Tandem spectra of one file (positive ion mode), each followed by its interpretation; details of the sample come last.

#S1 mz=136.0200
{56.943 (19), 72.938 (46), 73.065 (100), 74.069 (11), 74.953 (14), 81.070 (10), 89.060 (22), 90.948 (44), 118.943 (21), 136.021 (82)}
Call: No confident match or formula. Eluted at 164 s.

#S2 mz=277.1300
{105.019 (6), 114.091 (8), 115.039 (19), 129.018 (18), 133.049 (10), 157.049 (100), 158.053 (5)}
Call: Low-mass fragments fit 115.039 C5H7O3+, 114.091 C6H12NO+, 105.019 C3H5O4+. Eluted at 164 s.

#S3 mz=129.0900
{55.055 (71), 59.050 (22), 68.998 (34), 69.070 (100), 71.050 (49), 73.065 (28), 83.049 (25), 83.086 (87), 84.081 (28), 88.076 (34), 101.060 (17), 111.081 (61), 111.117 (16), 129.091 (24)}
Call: Precursor loses H2O to 111.081, CH2O2 to 83.086, C2H6O to 83.049, C2H4O2 to 69.070. Low-mass fragments fit 111.081 C7H11O+, 101.060 C5H9O2+, 88.076 C4H10NO+, 84.081 C5H10N+, 83.086 C6H11+, 83.049 C5H7O+, 73.065 C4H9O+, 71.050 C4H7O+, 69.070 C5H9+, 59.050 C3H7O+, 55.055 C4H7+. Often a marker: 84.081 (lysine or pipecolate immonium); isomers are possible. Eluted at 165 s.

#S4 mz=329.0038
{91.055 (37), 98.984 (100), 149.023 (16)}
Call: Tentative formulas, best first: C12H10O9P+ 0.65. Under C12H10O9P+: assigned ions: 149.023 C8H5O3+, 98.984 H4O4P+, 91.055 C7H7+. Eluted at 165 s.

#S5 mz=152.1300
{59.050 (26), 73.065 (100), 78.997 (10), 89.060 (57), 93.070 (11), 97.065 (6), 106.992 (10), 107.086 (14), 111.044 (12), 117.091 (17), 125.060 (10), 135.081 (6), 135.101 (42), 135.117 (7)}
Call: Low-mass fragments fit 107.086 C8H11+, 93.070 C7H9+. Eluted at 165 s.

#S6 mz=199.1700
{55.055 (5) = C4H7+, 69.034 (5) = C4H5O+, 69.070 (100) = C5H9+, 74.097 (12), 83.086 (6) = C6H11+, 93.070 (4) = C7H9+, 98.984 (7), 107.086 (5) = C8H11+ loss of C4H12O2, 111.117 (61) = C8H15+ loss of C4H8O2, 128.951 (5), 163.148 (5) = C12H19+ loss of 2 H2O}
Call: Ion C12H23O2+, likely [M+H]+ of C12H22O2; structure open. Eluted at 167 s.

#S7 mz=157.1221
{69.070 (63) = C5H9+ loss of C4H8O2, 81.070 (23) = C6H9+ loss of C3H8O2, 83.049 (19) = C5H7O+ loss of C4H10O, 93.070 (32) = C7H9+ loss of C2H8O2, 95.086 (28) = C7H11+ loss of C2H6O2, 97.029 (100), 97.065 (43) = C6H9O+ loss of C3H8O, 97.101 (20) = C7H13+ loss of C2H4O2, 111.044 (21), 111.081 (27) = C7H11O+ loss of C2H6O, 111.968 (45), 121.101 (31) = C9H13+ loss of 2 H2O, 139.075 (26), 139.112 (35) = C9H15O+ loss of H2O}
Call: Ion C9H17O2+, likely [M+H]+ of C9H16O2; structure open. Eluted at 167 s.
Possible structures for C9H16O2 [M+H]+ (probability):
- Delta-nonalactone, CCCCC1CCCC(=O)O1: 0.11
- Hept-trans-2-en-1-yl acetate, CCCCC=CCOC(C)=O: 0.07
- Allyl hexanoate, C=CCOC(=O)CCCCC: 0.07
- hex-2-en-1-yl propanoate, CCCC=CCOC(=O)CC: 0.04
- other: 0.71

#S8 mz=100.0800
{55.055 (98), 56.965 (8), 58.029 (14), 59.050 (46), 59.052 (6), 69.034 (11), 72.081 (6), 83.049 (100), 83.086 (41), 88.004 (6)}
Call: Unknown. Eluted at 169 s.

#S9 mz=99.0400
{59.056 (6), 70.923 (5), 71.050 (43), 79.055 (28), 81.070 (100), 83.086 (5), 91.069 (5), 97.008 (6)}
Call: Not annotated. Eluted at 169 s.

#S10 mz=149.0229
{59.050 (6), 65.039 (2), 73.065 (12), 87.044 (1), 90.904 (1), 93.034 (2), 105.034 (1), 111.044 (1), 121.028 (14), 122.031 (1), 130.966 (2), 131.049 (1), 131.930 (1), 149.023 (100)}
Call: Ion formula C8H5O3+; adduct and structure open. Eluted at 170 s.

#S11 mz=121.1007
{59.050 (32), 67.055 (8) = C5H7+ loss of C4H6, 79.055 (37) = C6H7+ loss of C3H6, 84.960 (73), 91.054 (32) = C7H7+ loss of C2H6, 93.070 (100) = C7H9+ loss of C2H4, 94.065 (6), 95.049 (18), 99.130 (4), 103.054 (7), 105.070 (10) = C8H9+ loss of CH4, 121.101 (41) = precursor}
Call: Ion formula C9H13+; adduct and structure open. This scan alone may not settle the call. Eluted at 171 s.

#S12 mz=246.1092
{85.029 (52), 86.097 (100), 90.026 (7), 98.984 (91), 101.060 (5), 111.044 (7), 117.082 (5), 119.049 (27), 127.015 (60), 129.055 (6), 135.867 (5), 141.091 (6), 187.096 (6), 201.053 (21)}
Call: Precursor loses C2H7N to 201.053. Tentative formulas, best first: C7H21NO6P+ 0.53; C12H17NNaO3+ 0.09. Under C7H21NO6P+: fragments: 201.053 C5H14O6P+, 129.055 C6H9O3+, 127.015 C2H8O4P+, 111.044 C6H7O2+, 101.060 C5H9O2+, 98.984 H4O4P+, 86.097 C5H12N+, 85.029 C4H5O2+. Eluted at 172 s.

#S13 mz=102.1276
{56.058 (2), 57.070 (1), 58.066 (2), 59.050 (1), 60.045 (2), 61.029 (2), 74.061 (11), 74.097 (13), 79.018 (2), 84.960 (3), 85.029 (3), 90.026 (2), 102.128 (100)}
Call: Ion formula C6H16N+; adduct and structure open. This scan alone may not settle the call. Eluted at 172 s.

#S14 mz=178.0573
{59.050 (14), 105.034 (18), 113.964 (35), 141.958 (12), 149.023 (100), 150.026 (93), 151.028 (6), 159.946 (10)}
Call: Precursor loses C2H4 to 150.026. Eluted at 175 s.

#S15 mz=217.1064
{69.070 (100) = C5H9+, 83.049 (15) = C5H7O+, 89.060 (20) = C4H9O2+, 98.984 (41), 101.060 (9) = C5H9O2+, 111.044 (39) = C6H7O2+, 111.117 (64) = C8H15+, 127.015 (27), 129.055 (11) = C6H9O3+ loss of C4H8O2, 155.070 (71) = C8H11O3+ loss of C2H6O2, 170.913 (20), 173.080 (59) = C8H13O4+ loss of C2H4O, 188.925 (12), 217.106 (37) = precursor}
Call: Ion C10H17O5+, likely [M+H]+ of C10H16O5; structure open. Eluted at 175 s.
Possible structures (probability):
- Lactone G (AA-DEG), O=C1CCCCC(=O)OCCOCCO1 as [M+H]+: 0.30
- bis(2-hydroxyethyl) hexanedioate, O=C(CCCCC(=O)OCCO)OCCO as [M+H-H2O]+: 0.10
- 6-[2-(2-hydroxyethoxy)ethoxy]-6-oxohexanoic acid, O=C(O)CCCCC(=O)OCCOCCO as [M+H-H2O]+: 0.03
- other: 0.57

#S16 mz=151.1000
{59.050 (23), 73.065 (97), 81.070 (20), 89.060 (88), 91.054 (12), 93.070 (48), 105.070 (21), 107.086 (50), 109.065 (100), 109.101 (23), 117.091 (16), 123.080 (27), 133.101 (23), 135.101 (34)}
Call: Low-mass fragments fit 123.080 C8H11O+, 109.101 C8H13+, 109.065 C7H9O+, 107.086 C8H11+, 105.070 C8H9+, 93.070 C7H9+, 91.054 C7H7+, 81.070 C6H9+. Eluted at 176 s.

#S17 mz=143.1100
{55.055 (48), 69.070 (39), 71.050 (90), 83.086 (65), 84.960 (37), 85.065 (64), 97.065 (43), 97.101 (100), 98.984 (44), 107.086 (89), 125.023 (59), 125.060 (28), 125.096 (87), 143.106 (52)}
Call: No annotation. Eluted at 178 s.

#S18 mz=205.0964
{57.071 (6) = C4H9+, 87.044 (11) = C4H7O2+, 132.080 (4) = C9H10N+ loss of C2H3NO2, 144.080 (10) = C10H10N+ loss of CH3NO2, 146.060 (60) = C9H8NO+ loss of C2H5NO, 149.023 (57), 159.091 (6) = C10H11N2+ tryptophan immonium, 163.940 (6), 188.070 (100) = C11H10NO2+ loss of NH3, 189.074 (7)}
Call: Likely Tryptophan, NC(Cc1c[nH]c2ccccc12)C(=O)O (C11H12N2O2, [M+H]+). Eluted at 178 s.
Possible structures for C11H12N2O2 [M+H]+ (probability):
- Tryptophan, NC(Cc1c[nH]c2ccccc12)C(=O)O: 0.81
- other: 0.19

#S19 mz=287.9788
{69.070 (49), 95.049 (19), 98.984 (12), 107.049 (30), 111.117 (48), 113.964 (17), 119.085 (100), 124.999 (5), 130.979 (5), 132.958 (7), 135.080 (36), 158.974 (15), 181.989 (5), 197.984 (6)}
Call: Low-mass fragments fit 69.070 C5H9+. Eluted at 178 s.

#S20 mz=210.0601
{59.050 (9) = C3H7O+, 105.034 (10), 111.007 (26) = C5H3O3+ loss of CH9NO4, 129.018 (100) = C5H5O4+ loss of CH7NO3, 139.002 (52), 147.028 (12) = C5H7O5+ loss of CH5NO2, 149.059 (15), 157.013 (24) = C6H5O5+ loss of 2 H2O + NH3, 175.024 (7) = C6H7O6+ loss of H2O + NH3}
Call: Likely Citric acid, O=C(O)CC(O)(CC(=O)O)C(=O)O (C6H8O7, [M+NH4]+). Eluted at 179 s.
Possible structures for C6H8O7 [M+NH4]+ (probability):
- Citric acid, O=C(O)CC(O)(CC(=O)O)C(=O)O: 0.84
- other: 0.16

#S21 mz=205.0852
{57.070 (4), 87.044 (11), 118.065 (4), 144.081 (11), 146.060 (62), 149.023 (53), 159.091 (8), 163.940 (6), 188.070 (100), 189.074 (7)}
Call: Tentative composition C12H13O3+. This scan alone may not settle the call. Some main peaks are unassigned, so the spectrum may be mixed. Eluted at 179 s.

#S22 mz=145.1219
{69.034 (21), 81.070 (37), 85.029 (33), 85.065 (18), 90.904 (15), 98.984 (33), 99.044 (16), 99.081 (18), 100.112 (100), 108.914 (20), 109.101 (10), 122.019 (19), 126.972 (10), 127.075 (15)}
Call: Ion C8H17O2+, likely [M+H]+ of C8H16O2; structure open. Some main peaks are unassigned, so the spectrum may be mixed. Eluted at 180 s.

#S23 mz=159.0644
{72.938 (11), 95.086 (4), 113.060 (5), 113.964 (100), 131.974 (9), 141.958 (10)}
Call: Ion formula C7H11O4+; adduct and structure open. May be an in-source fragment. Some main peaks are unassigned, so the spectrum may be mixed. Eluted at 181 s.

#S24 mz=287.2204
{69.070 (100) = C5H9+, 95.049 (7) = C6H7O+, 98.985 (8), 107.049 (27) = C7H7O+, 111.117 (71) = C8H15+, 113.964 (23), 119.085 (93) = C9H11+, 125.000 (9), 132.958 (14), 135.080 (32) = C9H11O+, 158.974 (7), 160.977 (9), 181.990 (9), 197.984 (15)}
Call: Likely 2,2,4-Trimethyl-1,3-pentadienol diisobutyrate, CC(C)C(=O)OCC(C)(C)C(OC(=O)C(C)C)C(C)C (C16H30O4, [M+H]+). Eluted at 181 s.
Possible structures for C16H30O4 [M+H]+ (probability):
- 2,2,4-Trimethyl-1,3-pentadienol diisobutyrate, CC(C)C(=O)OCC(C)(C)C(OC(=O)C(C)C)C(C)C: 0.78
- other: 0.22

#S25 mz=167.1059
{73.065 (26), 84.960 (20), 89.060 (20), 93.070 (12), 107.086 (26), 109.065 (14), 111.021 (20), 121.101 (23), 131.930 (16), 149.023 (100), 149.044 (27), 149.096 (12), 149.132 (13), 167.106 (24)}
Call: Ion C10H15O2+, likely [M+H]+ of C10H14O2; structure open. Some main peaks are unassigned, so the spectrum may be mixed. Eluted at 182 s.

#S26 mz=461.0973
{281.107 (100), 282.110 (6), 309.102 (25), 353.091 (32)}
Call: Tentative formulas, best first: C14H26N2O11PS+ 0.29; C19H22N2NaO8S+ 0.11. Eluted at 183 s.

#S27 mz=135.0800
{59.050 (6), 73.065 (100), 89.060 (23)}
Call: Ion formula C9H11O+; adduct and structure open. Eluted at 184 s.

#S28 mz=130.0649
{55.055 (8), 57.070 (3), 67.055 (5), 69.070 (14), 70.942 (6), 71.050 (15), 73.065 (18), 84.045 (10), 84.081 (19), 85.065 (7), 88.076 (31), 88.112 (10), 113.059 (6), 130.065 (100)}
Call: Low-mass fragments fit 73.065 C4H9O+, 71.050 C4H7O+, 69.070 C5H9+, 67.055 C5H7+, 57.070 C4H9+, 55.055 C4H7+. Eluted at 184 s.

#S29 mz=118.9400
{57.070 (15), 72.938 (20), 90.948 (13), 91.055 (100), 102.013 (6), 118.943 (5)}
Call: Unknown. Eluted at 185 s.

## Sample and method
Organisms in the study include: Bacteria, Fungi
Mass spectrometer: Q Exactive Plus
Preparation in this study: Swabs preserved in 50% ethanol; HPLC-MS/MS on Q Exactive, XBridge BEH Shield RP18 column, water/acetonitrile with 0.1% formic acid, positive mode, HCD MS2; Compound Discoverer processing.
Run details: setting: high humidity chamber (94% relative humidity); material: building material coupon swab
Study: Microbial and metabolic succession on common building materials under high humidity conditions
Keywords: metabolomics, built environment
MassIVE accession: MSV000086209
